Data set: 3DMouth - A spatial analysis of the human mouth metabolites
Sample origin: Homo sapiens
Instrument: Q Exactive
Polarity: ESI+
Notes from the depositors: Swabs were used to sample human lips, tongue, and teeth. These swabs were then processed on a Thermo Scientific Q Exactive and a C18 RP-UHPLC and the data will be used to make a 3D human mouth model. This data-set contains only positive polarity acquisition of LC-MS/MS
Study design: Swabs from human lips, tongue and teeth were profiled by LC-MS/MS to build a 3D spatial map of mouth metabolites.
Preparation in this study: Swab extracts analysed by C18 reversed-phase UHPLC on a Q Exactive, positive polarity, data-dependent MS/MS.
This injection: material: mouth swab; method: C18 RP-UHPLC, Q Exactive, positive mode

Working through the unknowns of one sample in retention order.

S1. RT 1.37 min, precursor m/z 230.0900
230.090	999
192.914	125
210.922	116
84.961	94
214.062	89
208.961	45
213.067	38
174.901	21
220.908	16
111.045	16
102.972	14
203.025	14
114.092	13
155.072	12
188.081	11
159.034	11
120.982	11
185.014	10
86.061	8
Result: The ion is C10H13N3NaO2+. This ion alone may not settle the call.

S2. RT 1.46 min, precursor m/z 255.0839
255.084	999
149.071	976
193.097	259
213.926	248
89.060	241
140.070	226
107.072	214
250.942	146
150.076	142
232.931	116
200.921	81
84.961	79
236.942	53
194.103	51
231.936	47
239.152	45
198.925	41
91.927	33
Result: Best ion formula, uncertain: C10H16NaO6+. This ion alone may not settle the call. Some main peaks are unassigned, so the spectrum may be mixed.

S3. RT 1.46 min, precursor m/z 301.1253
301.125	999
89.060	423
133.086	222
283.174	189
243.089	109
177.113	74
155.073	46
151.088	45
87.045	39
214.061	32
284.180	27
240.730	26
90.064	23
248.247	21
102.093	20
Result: Best ion formula, uncertain: C13H18N4NaO3+. This ion alone may not settle the call. Confidence 0.69.
Peak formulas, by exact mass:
301.125 C13H18N4NaO3+ precursor
151.088 C8H11N2O+ loss of C5H7N2NaO2
102.093 C5H12NO+ loss of C8H6N3NaO2
87.045 C4H7O2+
